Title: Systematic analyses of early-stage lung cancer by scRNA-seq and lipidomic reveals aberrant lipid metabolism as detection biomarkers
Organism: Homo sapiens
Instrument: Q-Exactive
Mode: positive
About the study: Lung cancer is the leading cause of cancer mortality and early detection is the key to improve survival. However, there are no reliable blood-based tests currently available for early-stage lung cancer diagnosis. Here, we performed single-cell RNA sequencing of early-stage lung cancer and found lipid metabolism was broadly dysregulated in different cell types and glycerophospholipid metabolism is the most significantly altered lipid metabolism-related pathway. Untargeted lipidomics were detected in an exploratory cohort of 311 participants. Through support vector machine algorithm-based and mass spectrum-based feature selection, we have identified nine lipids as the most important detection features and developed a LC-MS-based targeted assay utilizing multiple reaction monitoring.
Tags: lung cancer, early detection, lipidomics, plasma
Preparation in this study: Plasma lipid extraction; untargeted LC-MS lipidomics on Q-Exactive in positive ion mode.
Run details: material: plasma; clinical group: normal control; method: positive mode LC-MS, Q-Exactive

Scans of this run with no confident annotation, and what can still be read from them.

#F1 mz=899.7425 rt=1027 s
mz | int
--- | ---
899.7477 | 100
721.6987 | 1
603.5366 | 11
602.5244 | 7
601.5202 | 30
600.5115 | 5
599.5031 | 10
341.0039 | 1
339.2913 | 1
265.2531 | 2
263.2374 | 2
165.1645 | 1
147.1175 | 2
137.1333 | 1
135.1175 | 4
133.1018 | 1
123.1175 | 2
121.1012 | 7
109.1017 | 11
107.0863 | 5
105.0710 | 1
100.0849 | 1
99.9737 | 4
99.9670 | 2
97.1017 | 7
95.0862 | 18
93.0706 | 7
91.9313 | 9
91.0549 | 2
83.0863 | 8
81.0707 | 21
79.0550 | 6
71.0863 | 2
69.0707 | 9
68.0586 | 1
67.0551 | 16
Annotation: Ion formula probably C55H104KO6+.
Fragment ions: 899.7477 C55H104KO6+ (precursor); 603.5366 C39H71O4+; 601.5202 C39H69O4+; 339.2913 C21H39O3+; 265.2531 C18H33O+; 263.2374 C18H31O+; 165.1645 C12H21+; 147.1175 C11H15+; 137.1333 C10H17+; 135.1175 C10H15+; 133.1018 C10H13+; 123.1175 C9H15+; 121.1012 C9H13+; 109.1017 C8H13+; 107.0863 C8H11+; 105.0710 C8H9+; 97.1017 C7H13+; 95.0862 C7H11+; 93.0706 C7H9+; 91.0549 C7H7+; 83.0863 C6H11+; 81.0707 C6H9+; 79.0550 C6H7+; 71.0863 C5H11+; 69.0707 C5H9+; 67.0551 C5H7+

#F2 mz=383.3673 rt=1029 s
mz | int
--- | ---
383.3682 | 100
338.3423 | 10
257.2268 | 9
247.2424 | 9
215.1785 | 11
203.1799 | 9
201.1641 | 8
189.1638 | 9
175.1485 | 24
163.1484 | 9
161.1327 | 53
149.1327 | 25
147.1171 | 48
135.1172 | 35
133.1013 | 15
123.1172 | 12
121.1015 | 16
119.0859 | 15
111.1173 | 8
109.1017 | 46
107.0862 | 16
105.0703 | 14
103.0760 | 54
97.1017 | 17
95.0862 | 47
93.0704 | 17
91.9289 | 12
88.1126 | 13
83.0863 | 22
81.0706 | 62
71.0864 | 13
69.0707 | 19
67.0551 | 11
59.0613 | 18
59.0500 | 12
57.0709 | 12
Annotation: Composition C28H47+; not identified further. Class: Steroids and steroid derivatives. This scan alone may not settle the call. Confidence 0.97.
Fragment ions: 383.3682 C28H47+ (precursor); 257.2268 C19H29+; 247.2424 C18H31+; 203.1799 C15H23+; 201.1641 C15H21+; 189.1638 C14H21+; 175.1485 C13H19+; 163.1484 C12H19+; 161.1327 C12H17+; 149.1327 C11H17+; 147.1171 C11H15+; 135.1172 C10H15+; 133.1013 C10H13+; 123.1172 C9H15+; 121.1015 C9H13+; 119.0859 C9H11+; 111.1173 C8H15+; 109.1017 C8H13+; 107.0862 C8H11+; 105.0703 C8H9+; 97.1017 C7H13+; 95.0862 C7H11+; 93.0704 C7H9+; 83.0863 C6H11+; 81.0706 C6H9+; 71.0864 C5H11+; 69.0707 C5H9+; 67.0551 C5H7+; 57.0709 C4H9+
Candidates, with the chance of each: Campesterol, CC(C)C(C)CCC(C)C1CCC2C3CC=C4CC(O)CCC4(C)C3CCC12C as [M+H-H2O]+ (23%); 6alpha-hydroxycampestanol, CC(C)C(C)CCC(C)C1CCC2C3CC(O)C4CC(O)CCC4(C)C3CCC12C as [M+H-2H2O]+ (3%); other (74%)

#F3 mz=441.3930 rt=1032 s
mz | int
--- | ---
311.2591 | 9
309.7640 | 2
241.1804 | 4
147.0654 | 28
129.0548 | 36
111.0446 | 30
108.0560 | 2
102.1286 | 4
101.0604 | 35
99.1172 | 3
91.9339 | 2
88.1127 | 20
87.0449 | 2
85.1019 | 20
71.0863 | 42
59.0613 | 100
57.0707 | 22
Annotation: Ion C27H53O4+, likely [M+H]+ of C27H52O4; structure open. Class: Fatty Acyls. Confidence 0.90.
Fragment ions: 311.2591 C19H35O3+; 241.1804 C14H25O3+; 147.0654 C6H11O4+; 129.0548 C6H9O3+; 111.0446 C6H7O2+; 101.0604 C5H9O2+; 85.1019 C6H13+; 71.0863 C5H11+; 57.0707 C4H9+
Candidates for C27H52O4 [M+H]+, with the chance of each: CCCCCCCCCCCCCOC(=O)CCCCC(=O)OCCCCCCCC (in silico) (14%); other (86%)

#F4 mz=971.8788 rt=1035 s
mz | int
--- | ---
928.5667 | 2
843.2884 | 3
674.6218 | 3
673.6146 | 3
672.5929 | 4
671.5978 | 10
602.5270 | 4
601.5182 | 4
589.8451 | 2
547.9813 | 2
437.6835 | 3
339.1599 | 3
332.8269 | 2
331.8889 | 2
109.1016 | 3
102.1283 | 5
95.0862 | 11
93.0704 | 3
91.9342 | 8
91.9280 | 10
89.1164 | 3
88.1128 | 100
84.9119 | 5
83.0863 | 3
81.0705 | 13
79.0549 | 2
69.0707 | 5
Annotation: Composition C62H116NO6+; not identified further. Class: Glycerolipids. The selected precursor is its M+1 isotope peak. Confidence 0.96.

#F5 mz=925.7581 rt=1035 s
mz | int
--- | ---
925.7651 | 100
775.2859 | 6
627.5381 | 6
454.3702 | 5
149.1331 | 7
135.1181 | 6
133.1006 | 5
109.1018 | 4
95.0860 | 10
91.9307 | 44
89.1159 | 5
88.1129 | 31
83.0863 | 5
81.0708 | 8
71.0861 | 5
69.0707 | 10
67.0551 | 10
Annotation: Composition C57H106KO6+; not identified further. This ion alone may not settle the call.

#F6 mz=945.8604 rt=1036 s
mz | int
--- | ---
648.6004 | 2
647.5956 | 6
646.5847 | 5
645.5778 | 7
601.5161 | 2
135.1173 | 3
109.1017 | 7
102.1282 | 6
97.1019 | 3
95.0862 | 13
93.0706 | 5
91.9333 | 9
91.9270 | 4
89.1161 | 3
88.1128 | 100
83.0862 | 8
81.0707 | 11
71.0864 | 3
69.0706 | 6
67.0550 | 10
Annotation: Ion formula probably C60H114NO6+. Class: Glycerolipids. The selected precursor is its M+1 isotope peak. Confidence 0.88.

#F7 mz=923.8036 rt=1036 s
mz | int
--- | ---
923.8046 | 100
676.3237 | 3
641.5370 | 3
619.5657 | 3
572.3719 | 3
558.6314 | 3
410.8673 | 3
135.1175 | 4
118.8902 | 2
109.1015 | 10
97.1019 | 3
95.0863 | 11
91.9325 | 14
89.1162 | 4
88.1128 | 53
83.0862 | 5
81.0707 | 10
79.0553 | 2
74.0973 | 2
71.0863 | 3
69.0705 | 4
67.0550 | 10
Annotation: Ion formula probably C58H108NaO6+. This scan alone may not settle the call.

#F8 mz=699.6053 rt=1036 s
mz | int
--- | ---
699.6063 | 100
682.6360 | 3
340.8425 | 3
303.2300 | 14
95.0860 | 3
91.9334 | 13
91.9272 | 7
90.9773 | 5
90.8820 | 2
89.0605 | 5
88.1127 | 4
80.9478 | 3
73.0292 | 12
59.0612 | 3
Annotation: Tentatively SE 29:1/18:2, CCCCCC=CCC=CCCCCCCCC(=O)OC1CCC2(C)C(=CCC3C2CCC2(C)C(C(C)CCC(CC)C(C)C)CCC32)C1 or a related isomer (C47H80O2, [M+Na]+).

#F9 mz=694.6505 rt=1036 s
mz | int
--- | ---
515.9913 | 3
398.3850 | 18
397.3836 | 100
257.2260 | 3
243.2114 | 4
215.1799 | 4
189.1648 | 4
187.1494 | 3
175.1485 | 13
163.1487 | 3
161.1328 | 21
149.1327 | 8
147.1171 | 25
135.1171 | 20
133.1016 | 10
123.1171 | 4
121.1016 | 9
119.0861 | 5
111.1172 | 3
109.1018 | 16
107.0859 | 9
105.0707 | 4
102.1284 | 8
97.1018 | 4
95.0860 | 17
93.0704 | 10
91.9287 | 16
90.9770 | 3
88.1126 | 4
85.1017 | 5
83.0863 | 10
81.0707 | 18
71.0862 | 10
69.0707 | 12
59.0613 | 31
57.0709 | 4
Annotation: Likely SE 29:1/18:2, CCCCCC=CCC=CCCCCCCCC(=O)OC1CCC2(C)C(=CCC3C2CCC2(C)C(C(C)CCC(CC)C(C)C)CCC32)C1 or a close isomer (C47H80O2, [M+NH4]+). Class: Steroids and steroid derivatives. Confidence 0.83.
Fragment ions: 397.3836 C29H49+; 215.1799 C16H23+; 175.1485 C13H19+; 161.1328 C12H17+; 149.1327 C11H17+; 147.1171 C11H15+; 135.1171 C10H15+; 133.1016 C10H13+; 121.1016 C9H13+; 119.0861 C9H11+; 109.1018 C8H13+; 107.0859 C8H11+; 105.0707 C8H9+; 95.0860 C7H11+; 93.0704 C7H9+; 85.1017 C6H13+; 83.0863 C6H11+; 81.0707 C6H9+; 71.0862 C5H11+; 69.0707 C5H9+
Candidates for C47H80O2 [M+NH4]+, with the chance of each: SE 29:1/18:2, CCCCCC=CCC=CCCCCCCCC(=O)OC1CCC2(C)C(=CCC3C2CCC2(C)C(C(C)CCC(CC)C(C)C)CCC32)C1 (46%); CCCCCCCCCC=CC=CCCCCCC(=O)OC1CCC2(C)C(=CCC3C2CCC2(C)C(C(C)CCC(C)C(C)C)CCC32)C1 (7%); other (47%)

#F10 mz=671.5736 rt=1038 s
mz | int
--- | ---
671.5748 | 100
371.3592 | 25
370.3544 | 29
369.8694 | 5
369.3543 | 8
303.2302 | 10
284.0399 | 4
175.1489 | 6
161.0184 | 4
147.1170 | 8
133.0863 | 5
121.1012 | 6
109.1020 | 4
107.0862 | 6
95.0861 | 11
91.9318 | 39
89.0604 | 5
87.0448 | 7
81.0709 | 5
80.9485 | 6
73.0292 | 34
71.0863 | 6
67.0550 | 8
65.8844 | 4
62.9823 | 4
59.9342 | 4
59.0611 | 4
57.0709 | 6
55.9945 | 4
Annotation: Composition C45H76NaO2+; not identified further.

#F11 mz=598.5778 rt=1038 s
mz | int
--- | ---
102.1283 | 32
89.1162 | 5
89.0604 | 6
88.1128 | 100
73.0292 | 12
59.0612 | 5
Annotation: Ion formula probably C37H76NO4+. Confidence 0.62.
Fragment ions: 73.0292 C3H5O2+

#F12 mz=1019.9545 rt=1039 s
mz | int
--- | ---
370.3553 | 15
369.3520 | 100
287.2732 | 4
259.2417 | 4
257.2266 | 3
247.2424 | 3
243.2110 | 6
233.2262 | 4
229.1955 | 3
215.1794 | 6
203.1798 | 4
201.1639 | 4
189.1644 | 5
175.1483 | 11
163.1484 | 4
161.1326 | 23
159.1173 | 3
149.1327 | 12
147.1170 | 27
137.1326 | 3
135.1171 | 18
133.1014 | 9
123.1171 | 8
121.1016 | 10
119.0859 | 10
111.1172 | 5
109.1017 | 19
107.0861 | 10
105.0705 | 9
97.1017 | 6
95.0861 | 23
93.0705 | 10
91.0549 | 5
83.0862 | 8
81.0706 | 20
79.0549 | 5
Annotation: Tentatively CC(C)CCCC(C)C1CCC2C3CC=C4CC(CCCCCCCCC=CCCCCCCCC(=O)OC5CCC6(C)C(=CCC7C6CCC6(C)C(C(C)CCCC(C)C)CCC76)C5)CCC4(C)C3CCC12C or a related isomer (C72H122O2, [M+H]+). This scan alone may not settle the call. Confidence 0.60.
Fragment ions: 369.3520 C27H45+; 243.2110 C18H27+; 215.1794 C16H23+; 203.1798 C15H23+; 189.1644 C14H21+; 175.1483 C13H19+; 163.1484 C12H19+; 161.1326 C12H17+; 149.1327 C11H17+; 147.1170 C11H15+; 135.1171 C10H15+; 133.1014 C10H13+; 123.1171 C9H15+; 121.1016 C9H13+; 119.0859 C9H11+; 111.1172 C8H15+; 109.1017 C8H13+; 107.0861 C8H11+; 105.0705 C8H9+; 97.1017 C7H13+; 95.0861 C7H11+; 93.0705 C7H9+; 91.0549 C7H7+; 83.0862 C6H11+; 81.0706 C6H9+; 79.0549 C6H7+
Candidates for C72H122O2 [M+H]+, with the chance of each: CC(C)CCCC(C)C1CCC2C3CC=C4CC(CCCCCCCCC=CCCCCCCCC(=O)OC5CCC6(C)C(=CCC7C6CCC6(C)C(C(C)CCCC(C)C)CCC76)C5)CCC4(C)C3CCC12C (60%); other (40%)

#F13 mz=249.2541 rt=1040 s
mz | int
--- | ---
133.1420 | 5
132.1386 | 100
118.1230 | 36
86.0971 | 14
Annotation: By mass alone: 132.1386 C7H18NO+, 118.1230 C6H16NO+.

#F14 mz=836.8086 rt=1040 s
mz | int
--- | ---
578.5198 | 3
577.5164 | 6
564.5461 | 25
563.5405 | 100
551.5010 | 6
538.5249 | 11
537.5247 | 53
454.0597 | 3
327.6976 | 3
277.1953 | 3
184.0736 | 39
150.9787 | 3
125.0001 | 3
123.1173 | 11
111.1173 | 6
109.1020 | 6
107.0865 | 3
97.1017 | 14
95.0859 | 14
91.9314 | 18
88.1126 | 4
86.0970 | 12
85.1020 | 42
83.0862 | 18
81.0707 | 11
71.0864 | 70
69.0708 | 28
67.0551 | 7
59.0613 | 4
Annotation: By mass alone: 123.1173 C9H15+, 111.1173 C8H15+, 109.1020 C8H13+, 97.1017 C7H13+, 95.0859 C7H11+, 86.0970 C5H12N+, 85.1020 C6H13+, 83.0862 C6H11+, 81.0707 C6H9+, 71.0864 C5H11+, 69.0708 C5H9+, 67.0551 C5H7+.

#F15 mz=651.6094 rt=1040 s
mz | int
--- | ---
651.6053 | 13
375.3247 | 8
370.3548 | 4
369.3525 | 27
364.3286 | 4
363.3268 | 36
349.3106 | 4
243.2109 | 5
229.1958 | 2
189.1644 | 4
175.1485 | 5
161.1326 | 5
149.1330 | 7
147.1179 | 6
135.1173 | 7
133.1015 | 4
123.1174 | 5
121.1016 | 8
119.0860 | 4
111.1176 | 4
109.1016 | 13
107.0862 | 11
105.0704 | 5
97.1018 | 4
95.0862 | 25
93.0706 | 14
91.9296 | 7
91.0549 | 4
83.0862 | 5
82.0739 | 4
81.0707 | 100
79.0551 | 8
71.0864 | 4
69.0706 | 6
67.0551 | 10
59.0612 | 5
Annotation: A weak lead: CE 18:1, C45H78O2, [M+H]+. Confidence 0.59.
Fragment ions: 651.6053 C45H79O2+ (precursor); 369.3525 C27H45+; 363.3268 C24H43O2+; 349.3106 C23H41O2+; 243.2109 C18H27+; 175.1485 C13H19+; 161.1326 C12H17+; 149.1330 C11H17+; 147.1179 C11H15+; 135.1173 C10H15+; 133.1015 C10H13+; 123.1174 C9H15+; 121.1016 C9H13+; 119.0860 C9H11+; 111.1176 C8H15+; 109.1016 C8H13+; 107.0862 C8H11+; 105.0704 C8H9+; 97.1018 C7H13+; 95.0862 C7H11+; 93.0706 C7H9+; 83.0862 C6H11+; 81.0707 C6H9+; 79.0551 C6H7+; 71.0864 C5H11+; 69.0706 C5H9+; 67.0551 C5H7+

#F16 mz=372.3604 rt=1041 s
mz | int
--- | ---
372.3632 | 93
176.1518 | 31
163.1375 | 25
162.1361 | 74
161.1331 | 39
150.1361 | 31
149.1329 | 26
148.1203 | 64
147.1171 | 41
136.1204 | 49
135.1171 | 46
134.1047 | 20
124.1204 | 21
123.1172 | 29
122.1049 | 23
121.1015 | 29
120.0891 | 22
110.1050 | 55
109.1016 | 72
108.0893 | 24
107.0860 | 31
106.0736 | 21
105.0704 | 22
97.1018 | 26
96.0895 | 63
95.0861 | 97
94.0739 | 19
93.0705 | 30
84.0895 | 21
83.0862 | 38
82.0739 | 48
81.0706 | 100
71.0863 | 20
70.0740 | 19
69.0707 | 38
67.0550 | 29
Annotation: By mass alone: 161.1331 C12H17+, 149.1329 C11H17+, 123.1172 C9H15+, 121.1015 C9H13+, 109.1016 C8H13+, 107.0860 C8H11+, 105.0704 C8H9+, 97.1018 C7H13+, 95.0861 C7H11+, 93.0705 C7H9+, 83.0862 C6H11+, 81.0706 C6H9+, 71.0863 C5H11+, 69.0707 C5H9+, 67.0550 C5H7+.
